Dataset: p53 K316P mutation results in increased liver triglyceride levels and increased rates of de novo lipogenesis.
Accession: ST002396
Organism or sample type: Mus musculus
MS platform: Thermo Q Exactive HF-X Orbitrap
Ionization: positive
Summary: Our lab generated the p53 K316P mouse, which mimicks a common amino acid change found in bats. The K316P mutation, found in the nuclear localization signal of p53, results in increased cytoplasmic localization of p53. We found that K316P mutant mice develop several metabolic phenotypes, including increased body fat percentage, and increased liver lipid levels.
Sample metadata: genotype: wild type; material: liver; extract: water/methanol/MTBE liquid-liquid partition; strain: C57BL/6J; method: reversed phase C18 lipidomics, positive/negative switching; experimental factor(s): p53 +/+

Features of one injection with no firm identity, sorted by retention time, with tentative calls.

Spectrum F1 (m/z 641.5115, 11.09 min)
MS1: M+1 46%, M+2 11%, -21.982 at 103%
641.511(100) (C39H70NaO5+ precursor)
359.256(4) (C21H36NaO3+)
355.321(3) (C22H43O3+)
337.273(4) (C19H38NaO3+)
302.208(4)
81.070(3) (C6H9+)
71.086(3) (C5H11+)
60.994(3)
60.991(3)
57.071(4) (C4H9+)
Call: Best ion formula, uncertain: C39H70NaO5+.

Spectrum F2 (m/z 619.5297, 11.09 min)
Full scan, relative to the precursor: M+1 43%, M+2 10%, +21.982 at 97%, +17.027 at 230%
619.530(100) (C39H71O5+ precursor)
601.518(54)
545.493(54) (C36H65O3+ loss of C3H6O2)
527.482(62)
214.758(63)
109.101(52) (C8H13+)
97.102(50) (C7H13+)
95.086(83) (C7H11+)
81.070(73) (C6H9+)
67.055(48) (C5H7+)
Call: Best ion formula, uncertain: C39H71O5+.

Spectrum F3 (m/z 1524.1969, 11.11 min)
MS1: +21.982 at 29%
762.602(9)
184.073(100) (C5H15NO4P+)
125.000(4)
Call: Tentatively the lipid PC 34:0 (C42H84NO8P, [2M+H]+). This ion alone may not settle the call. (p = 0.62)

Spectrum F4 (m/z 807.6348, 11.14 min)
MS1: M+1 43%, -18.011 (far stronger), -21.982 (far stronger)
807.632(6) (C45H89N2NaO6P+ precursor)
748.562(47) (C42H80NNaO6P+ loss of C3H9N)
624.569(100) (C40H75NNaO2+)
602.587(3)
584.580(4)
185.077(11)
184.073(80)
146.982(24) (C2H5NaO4P+)
86.097(32) (C5H12N+)
60.991(2)
Call: Tentatively the lipid SM 40:2;O2 (C45H89N2O6P, [M+Na]+). (p = 0.51)

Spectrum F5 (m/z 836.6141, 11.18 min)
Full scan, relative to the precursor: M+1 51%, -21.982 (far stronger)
836.616(9) (C46H88NNaO8P+ precursor)
777.540(24) (C43H79NaO8P+ loss of C3H9N)
653.547(70)
631.565(22) (C39H76NaO4+)
184.073(47)
146.982(100) (C2H5NaO4P+)
95.086(7) (C7H11+)
86.097(37) (C5H12N+)
81.070(5) (C6H9+)
67.055(6) (C5H7+)
Call: C46H88NNaO8P+; most likely C46H88NO8P as [M+Na]+. No structure assigned. Class: Glycerophospholipids. (p = 0.86)

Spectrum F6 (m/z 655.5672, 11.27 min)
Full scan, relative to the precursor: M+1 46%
655.568(36) (C43H75O4+ precursor)
369.337(100) (C23H45O3+)
119.086(41) (C9H11+)
95.086(66) (C7H11+)
91.055(48) (C7H7+)
85.102(41) (C6H13+)
81.071(55) (C6H9+)
71.086(65) (C5H11+)
67.055(41) (C5H7+)
57.071(68) (C4H9+)
Call: Best ion formula, uncertain: C43H75O4+.

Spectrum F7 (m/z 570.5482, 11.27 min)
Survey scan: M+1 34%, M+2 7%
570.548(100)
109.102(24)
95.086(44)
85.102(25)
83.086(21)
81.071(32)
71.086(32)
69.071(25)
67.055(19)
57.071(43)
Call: Small ions: 109.102 C8H13+, 95.086 C7H11+, 85.102 C6H13+, 83.086 C6H11+, 81.071 C6H9+, 71.086 C5H11+, 69.071 C5H9+, 67.055 C5H7+, 57.071 C4H9+. No confident formula. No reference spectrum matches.

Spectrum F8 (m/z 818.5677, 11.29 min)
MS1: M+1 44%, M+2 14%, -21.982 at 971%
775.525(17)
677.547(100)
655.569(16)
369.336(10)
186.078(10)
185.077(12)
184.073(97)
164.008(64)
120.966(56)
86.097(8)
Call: Composition C45H82NNaO8P+; not identified further.

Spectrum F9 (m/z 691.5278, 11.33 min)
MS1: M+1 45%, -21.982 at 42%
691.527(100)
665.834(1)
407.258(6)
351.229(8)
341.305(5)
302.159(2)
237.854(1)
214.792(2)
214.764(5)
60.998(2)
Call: Composition C43H72NaO5+; not identified further. This ion alone may not settle the call.

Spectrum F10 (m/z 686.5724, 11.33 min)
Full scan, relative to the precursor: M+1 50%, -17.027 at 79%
385.274(17) (C25H37O3+)
341.306(100) (C21H41O3+)
121.101(13) (C9H13+)
95.086(18) (C7H11+)
91.055(13) (C7H7+)
85.102(12) (C6H13+)
81.070(17) (C6H9+)
71.086(24) (C5H11+)
60.992(11) (CHO3+)
57.071(22) (C4H9+)
Call: Best ion formula, uncertain: C43H76NO5+.

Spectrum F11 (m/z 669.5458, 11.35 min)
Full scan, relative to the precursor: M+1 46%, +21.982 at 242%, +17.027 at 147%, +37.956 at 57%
669.545(41) (C43H73O5+ precursor)
341.305(100) (C21H41O3+)
311.237(94) (C22H31O+)
293.226(58)
269.226(22)
227.180(27) (C17H23+)
95.086(23) (C7H11+)
81.071(19) (C6H9+)
71.086(25) (C5H11+)
57.071(23) (C4H9+)
Call: Best ion formula, uncertain: C43H73O5+.

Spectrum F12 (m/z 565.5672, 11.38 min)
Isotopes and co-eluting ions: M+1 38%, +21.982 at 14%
565.565(7) (C36H73N2O2+ precursor)
327.337(33)
310.310(96) (C20H40NO+)
309.327(27) (C20H41N2+)
302.204(2)
299.306(31) (C18H39N2O+)
282.279(100) (C18H36NO+)
281.295(27)
214.937(6)
214.904(2)
Call: [M+H]+ of C36H72N2O2; probably N-[2-(hexadecanoylamino)ethyl]octadecanamide, CCCCCCCCCCCCCCCCCC(=O)NCCNC(=O)CCCCCCCCCCCCCCC or a near isomer. Class: Fatty Acyls. (p = 0.73).
Possible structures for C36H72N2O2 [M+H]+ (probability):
- 73% N-[2-(hexadecanoylamino)ethyl]octadecanamide, CCCCCCCCCCCCCCCCCC(=O)NCCNC(=O)CCCCCCCCCCCCCCC
- 27% not listed

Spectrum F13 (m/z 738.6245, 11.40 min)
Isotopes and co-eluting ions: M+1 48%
576.569(2)
560.579(5) (C38H74NO+)
558.562(3)
312.327(3)
282.279(9)
264.269(100) (C18H34N+)
252.268(10)
Call: Likely the lipid HexCer 38:1;O2 (C44H85NO8, [M+H-H2O]+). (p = 0.82)

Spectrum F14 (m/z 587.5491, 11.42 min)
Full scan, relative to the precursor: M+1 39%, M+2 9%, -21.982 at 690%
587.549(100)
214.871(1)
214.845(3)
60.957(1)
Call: Composition C36H72N2NaO2+; not identified further. This ion alone may not settle the call.

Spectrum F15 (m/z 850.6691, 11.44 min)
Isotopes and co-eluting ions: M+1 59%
184.073(100) (C5H15NO4P+)
146.982(2)
125.000(3)
86.097(8) (C5H12N+)
Call: Likely the lipid PC O-42:5 (C50H92NO7P, [M+H]+). (p = 0.90)

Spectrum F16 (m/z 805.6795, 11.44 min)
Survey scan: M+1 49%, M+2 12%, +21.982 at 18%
184.073(100) (C5H15NO4P+)
125.000(3)
86.097(8) (C5H12N+)
Call: Best ion formula, uncertain: C45H94N2O7P+. (p = 0.74)

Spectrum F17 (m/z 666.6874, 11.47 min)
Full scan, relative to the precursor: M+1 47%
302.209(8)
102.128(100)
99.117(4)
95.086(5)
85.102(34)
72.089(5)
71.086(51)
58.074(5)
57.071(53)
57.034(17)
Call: Small ions: 102.128 C6H16N+, 85.102 C6H13+, 71.086 C5H11+, 57.071 C4H9+, 57.034 C3H5O+. Tentative formulas, best first: C42H88N3O2+ (score 0.37, explains 80%). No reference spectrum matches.

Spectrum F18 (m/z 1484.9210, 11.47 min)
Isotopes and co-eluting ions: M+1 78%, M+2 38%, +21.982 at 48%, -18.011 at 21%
632.635(26)
290.087(14) (C11H16NO8+)
282.279(10)
264.269(88) (C18H34N+)
204.087(100) (C8H14NO5+)
186.076(55) (C8H12NO4+)
168.065(11) (C8H10NO3+)
144.066(26) (C6H10NO3+)
138.055(26) (C7H8NO2+)
126.055(30) (C6H8NO2+)
Call: [M+H]+ of C73H133N3O27; a weak lead is CCCCCCCCCCCCCC=CC(O)C(COC1OC(CO)C(OC2OC(CO)C(OC3OC(CO)C(O)C(O)C3NC(C)=O)C(OC3(C(=O)O)CC(O)C(NC(=O)CO)C(C(O)C(O)CO)O3)C2O)C(O)C1O)NC(=O)CCCCCCCCCCCCCCCCCCCCCCC or something close to it. Class: Sphingolipids. (p = 0.56).
Possible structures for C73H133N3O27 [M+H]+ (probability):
- 56% CCCCCCCCCCCCCC=CC(O)C(COC1OC(CO)C(OC2OC(CO)C(OC3OC(CO)C(O)C(O)C3NC(C)=O)C(OC3(C(=O)O)CC(O)C(NC(=O)CO)C(C(O)C(O)CO)O3)C2O)C(O)C1O)NC(=O)CCCCCCCCCCCCCCCCCCCCCCC
- 44% not listed

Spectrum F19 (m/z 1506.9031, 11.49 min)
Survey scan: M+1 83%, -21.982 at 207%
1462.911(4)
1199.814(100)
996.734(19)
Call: [M+Na]+ of C73H133N3O27; a weak lead is CCCCCCCCCCCCCC=CC(O)C(COC1OC(CO)C(OC2OC(CO)C(OC3OC(CO)C(O)C(O)C3NC(C)=O)C(OC3(C(=O)O)CC(O)C(NC(=O)CO)C(C(O)C(O)CO)O3)C2O)C(O)C1O)NC(=O)CCCCCCCCCCCCCCCCCCCCCCC or something close to it. (p = 0.51).
Possible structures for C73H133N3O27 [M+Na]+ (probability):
- 21% CCCCCCCCCCCCCC=CC(O)C(COC1OC(CO)C(OC2OC(CO)C(OC3OC(CO)C(O)C(O)C3NC(C)=O)C(OC3(C(=O)O)CC(O)C(NC(=O)CO)C(C(O)C(O)CO)O3)C2O)C(O)C1O)NC(=O)CCCCCCCCCCCCCCCCCCCCCCC
- 79% not listed

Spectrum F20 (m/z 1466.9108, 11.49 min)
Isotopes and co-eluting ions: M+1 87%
632.635(22)
614.624(8)
282.280(13) (C18H36NO+)
264.269(100) (C18H34N+)
252.268(8)
204.087(42) (C8H14NO5+)
186.076(30) (C8H12NO4+)
144.066(17) (C6H10NO3+)
138.055(16) (C7H8NO2+)
126.055(17) (C6H8NO2+)
Call: Best ion formula, uncertain: C73H132N3O26+. Class: Sphingolipids. (p = 0.86)

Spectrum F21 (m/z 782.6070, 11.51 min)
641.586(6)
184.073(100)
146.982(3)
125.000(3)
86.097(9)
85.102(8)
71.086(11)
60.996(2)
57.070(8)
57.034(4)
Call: Small ions: 86.097 C5H12N+, 85.102 C6H13+, 71.086 C5H11+, 57.070 C4H9+. No confident formula. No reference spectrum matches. The spectrum may be mixed.

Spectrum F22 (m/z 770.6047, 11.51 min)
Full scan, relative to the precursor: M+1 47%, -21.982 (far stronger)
711.530(100) (C39H77NaO7P+ loss of C3H9N)
587.541(17)
565.555(51)
184.074(18)
146.982(75) (C2H5NaO4P+)
86.097(54) (C5H12N+)
85.102(37) (C6H13+)
71.086(52) (C5H11+)
57.071(51) (C4H9+)
57.034(23) (C3H5O+)
Call: C42H86NNaO7P+; most likely C42H86NO7P as [M+Na]+. No structure assigned. Class: Glycerophospholipids. (p = 0.73)

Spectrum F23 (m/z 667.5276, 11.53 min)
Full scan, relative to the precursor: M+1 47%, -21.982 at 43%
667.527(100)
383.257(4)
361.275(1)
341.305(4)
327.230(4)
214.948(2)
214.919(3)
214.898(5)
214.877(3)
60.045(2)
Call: Composition C41H72NaO5+; not identified further. This ion alone may not settle the call.

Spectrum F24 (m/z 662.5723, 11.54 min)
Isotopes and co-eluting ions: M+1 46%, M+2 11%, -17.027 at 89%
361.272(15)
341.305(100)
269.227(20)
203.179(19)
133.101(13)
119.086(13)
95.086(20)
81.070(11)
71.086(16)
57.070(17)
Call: Best ion formula, uncertain: C41H76NO5+.

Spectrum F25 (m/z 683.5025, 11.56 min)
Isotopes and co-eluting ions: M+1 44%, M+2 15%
214.765(100)
109.102(47) (C8H13+)
95.086(89) (C7H11+)
85.102(51) (C6H13+)
83.086(42) (C6H11+)
81.070(78) (C6H9+)
71.086(95) (C5H11+)
67.055(52) (C5H7+)
60.994(40)
57.071(78) (C4H9+)
Call: Composition C41H72KO5+; not identified further. Class: Glycerolipids. This ion alone may not settle the call. (p = 0.98)

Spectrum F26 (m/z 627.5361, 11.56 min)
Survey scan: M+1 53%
627.536(60) (C41H71O4+ precursor)
341.305(100) (C21H41O3+)
109.101(32) (C8H13+)
95.086(59) (C7H11+)
91.055(32) (C7H7+)
85.102(36) (C6H13+)
81.070(42) (C6H9+)
71.086(51) (C5H11+)
67.055(33) (C5H7+)
57.071(69) (C4H9+)
Call: Best ion formula, uncertain: C41H71O4+. (p = 0.51)

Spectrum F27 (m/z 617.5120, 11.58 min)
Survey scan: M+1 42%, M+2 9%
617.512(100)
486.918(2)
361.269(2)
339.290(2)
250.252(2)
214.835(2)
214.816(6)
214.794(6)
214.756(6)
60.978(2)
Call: Composition C37H70NaO5+; not identified further. This ion alone may not settle the call.

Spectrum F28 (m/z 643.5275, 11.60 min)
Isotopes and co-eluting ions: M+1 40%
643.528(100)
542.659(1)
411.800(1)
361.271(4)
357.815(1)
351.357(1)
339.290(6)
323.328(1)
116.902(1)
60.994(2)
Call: Best ion formula, uncertain: C39H72NaO5+.

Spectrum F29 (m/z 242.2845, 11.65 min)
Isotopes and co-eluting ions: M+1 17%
242.284(100) (C16H36N+ precursor)
214.752(1)
186.222(2) (C12H28N+ loss of C4H8)
184.206(1) (C12H26N+ loss of C4H10)
142.159(3) (C9H20N+)
Call: [M]+ of C16H36N; probably Tetrabutylammonium, CCCC[N+](CCCC)(CCCC)CCCC or a near isomer. Class: Organonitrogen compounds. (p = 0.89).
Possible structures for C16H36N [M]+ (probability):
- 40% Tetrabutylammonium, CCCC[N+](CCCC)(CCCC)CCCC
- 60% not listed

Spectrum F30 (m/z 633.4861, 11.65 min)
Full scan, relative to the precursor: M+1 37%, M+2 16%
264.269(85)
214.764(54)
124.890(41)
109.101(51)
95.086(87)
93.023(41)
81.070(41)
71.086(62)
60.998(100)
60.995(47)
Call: Composition C37H70KO5+; not identified further. This ion alone may not settle the call. Much of the strong signal is not assigned to this ion.

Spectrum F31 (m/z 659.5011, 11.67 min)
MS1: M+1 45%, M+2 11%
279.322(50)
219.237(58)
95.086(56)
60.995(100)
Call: Composition C39H72KO5+; not identified further. This ion alone may not settle the call. Much of the strong signal is not assigned to this ion.

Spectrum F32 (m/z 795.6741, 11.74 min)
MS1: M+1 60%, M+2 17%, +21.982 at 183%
612.610(4)
264.269(10) (C18H34N+)
184.074(100) (C5H15NO4P+)
125.000(5) (C2H6O4P+)
104.108(3)
86.097(10) (C5H12N+)
60.081(3)
Call: Likely the lipid SM 42:2;O2 (C47H93N2O6P, [M+H-H2O]+). This ion alone may not settle the call. (p = 0.88)

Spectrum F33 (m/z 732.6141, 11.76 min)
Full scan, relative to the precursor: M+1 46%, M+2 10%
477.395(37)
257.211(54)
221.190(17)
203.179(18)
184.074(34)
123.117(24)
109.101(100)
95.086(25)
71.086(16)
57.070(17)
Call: Tentative formulas, best first: C45H82NO6+ (score 0.88, explains 79%). Top candidate: [M+NH4]+ of C45H78O6. Under C45H82NO6+: assigned ions: 477.395 C30H53O4+, 257.211 C15H29O3+, 221.190 C15H25O+, 123.117 C9H15+, 109.101 C8H13+, 95.086 C7H11+, 71.086 C5H11+, 57.070 C4H9+. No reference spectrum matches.

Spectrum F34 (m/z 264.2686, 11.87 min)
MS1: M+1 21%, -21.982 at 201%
264.269(100) (C18H34N+ precursor)
96.081(1) (C6H10N+)
82.066(4) (C5H8N+)
Call: Composition C18H34N+; not identified further. May be an in-source fragment. (p = 0.99)
